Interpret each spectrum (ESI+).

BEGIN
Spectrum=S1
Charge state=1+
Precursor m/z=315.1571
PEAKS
ion at 315.1575, 100 (precursor)
ion at 297.1851, 5
ion at 283.1681, 12
ion at 255.1752, 9
ion at 255.1377, 5
ion at 245.1530, 6
ion at 227.1433, 5 (C16H19O+ (CH5NaO3 lost))
ion at 217.1594, 5 (C15H21O+ (C2H3NaO3 lost))
ion at 213.1279, 5 (C15H17O+ (C2H7NaO3 lost))
ion at 201.1277, 9 (C14H17O+ (C3H7NaO3 lost))
ion at 177.0914, 15 (C11H13O2+ (C6H11NaO2 lost))
ion at 165.0549, 19 (C9H9O3+ (C8H15NaO lost))
ion at 157.1010, 5 (C12H13+ (C5H11NaO4 lost))
ion at 137.0598, 16 (C8H9O2+ (C9H15NaO2 lost))
ion at 121.1009, 5 (C9H13+ (C8H11NaO4 lost))
ion at 119.0861, 5 (C9H11+ (C8H13NaO4 lost))
ion at 109.0650, 7 (C7H9O+)
ion at 95.0862, 6 (C7H11+)
END
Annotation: Best ion formula, uncertain: C17H24NaO4+. Elutes at 393 s.

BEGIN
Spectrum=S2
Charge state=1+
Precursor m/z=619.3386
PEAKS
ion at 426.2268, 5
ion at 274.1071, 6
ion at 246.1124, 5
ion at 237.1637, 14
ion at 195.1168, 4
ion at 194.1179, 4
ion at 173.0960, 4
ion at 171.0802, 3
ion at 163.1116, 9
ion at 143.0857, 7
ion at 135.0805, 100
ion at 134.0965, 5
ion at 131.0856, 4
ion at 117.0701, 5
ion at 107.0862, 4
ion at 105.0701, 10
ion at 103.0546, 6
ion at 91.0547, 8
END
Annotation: Small ions: 143.0857 C11H11+, 134.0965 C9H12N+, 117.0701 C9H9+, 105.0701 C8H9+, 103.0546 C8H7+, 91.0547 C7H7+. No formula scored well. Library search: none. Elutes at 425 s.

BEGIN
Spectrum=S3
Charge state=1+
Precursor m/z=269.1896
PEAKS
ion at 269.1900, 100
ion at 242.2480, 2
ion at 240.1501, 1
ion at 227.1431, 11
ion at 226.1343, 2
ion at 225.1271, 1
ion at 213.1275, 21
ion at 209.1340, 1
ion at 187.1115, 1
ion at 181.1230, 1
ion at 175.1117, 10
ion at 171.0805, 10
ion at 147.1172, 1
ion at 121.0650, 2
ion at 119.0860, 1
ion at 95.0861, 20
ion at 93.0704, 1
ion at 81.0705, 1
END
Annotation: Precursor loses C3H6 to 227.1431, C4H8 to 213.1275. Candidate ion formulas, none certain: C19H25O+, score 0.84. Under C19H25O+: peaks explained: 227.1431 C16H19O+, 225.1271 C16H17O+, 213.1275 C15H17O+, 209.1340 C16H17+, 187.1115 C13H15O+, 175.1117 C12H15O+, 171.0805 C12H11O+, 147.1172 C11H15+, 121.0650 C8H9O+, 119.0860 C9H11+, 95.0861 C7H11+, 93.0704 C7H9+, 81.0705 C6H9+. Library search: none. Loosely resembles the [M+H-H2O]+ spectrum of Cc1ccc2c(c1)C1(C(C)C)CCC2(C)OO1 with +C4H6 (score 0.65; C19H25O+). Elutes at 434 s.

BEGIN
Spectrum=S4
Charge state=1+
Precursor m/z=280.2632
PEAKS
ion at 280.2637, 40 (precursor)
ion at 263.2367, 51 (C18H31O+ (NH3 lost))
ion at 245.2261, 65 (C18H29+ (H2O + NH3 lost))
ion at 161.1320, 23
ion at 147.1165, 23 (C11H15+ (C7H19NO lost))
ion at 135.1171, 18 (C10H15+ (C8H19NO lost))
ion at 133.1014, 30 (C10H13+ (C8H21NO lost))
ion at 123.1171, 27 (C9H15+ (C9H19NO lost))
ion at 121.1010, 30 (C9H13+ (C9H21NO lost))
ion at 119.0855, 29 (C9H11+ (C9H23NO lost))
ion at 109.1016, 70 (C8H13+ (C10H21NO lost))
ion at 107.0858, 19 (C8H11+ (C10H23NO lost))
ion at 97.1016, 38 (C7H13+ (C11H21NO lost))
ion at 95.0860, 100 (C7H11+ (C11H23NO lost))
ion at 93.0704, 25 (C7H9+ (C11H25NO lost))
ion at 91.0548, 21 (C7H7+ (C11H27NO lost))
ion at 83.0861, 44 (C6H11+ (C12H23NO lost))
ion at 81.0705, 94 (C6H9+ (C12H25NO lost))
END
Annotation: Probably FA 18:2 amide, C18H33NO, as [M+H]+. Elutes at 489 s.

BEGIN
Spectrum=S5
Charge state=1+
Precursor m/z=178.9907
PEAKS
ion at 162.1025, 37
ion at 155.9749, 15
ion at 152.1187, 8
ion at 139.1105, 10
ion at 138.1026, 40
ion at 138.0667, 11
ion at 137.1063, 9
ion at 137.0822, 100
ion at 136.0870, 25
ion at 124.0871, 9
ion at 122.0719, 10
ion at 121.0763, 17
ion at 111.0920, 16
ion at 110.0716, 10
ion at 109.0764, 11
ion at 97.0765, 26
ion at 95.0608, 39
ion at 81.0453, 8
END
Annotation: No formula scored well. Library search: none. Elutes at 809 s.

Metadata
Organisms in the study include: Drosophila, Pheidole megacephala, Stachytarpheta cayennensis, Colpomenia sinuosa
Instrument: Q Exactive
Sample: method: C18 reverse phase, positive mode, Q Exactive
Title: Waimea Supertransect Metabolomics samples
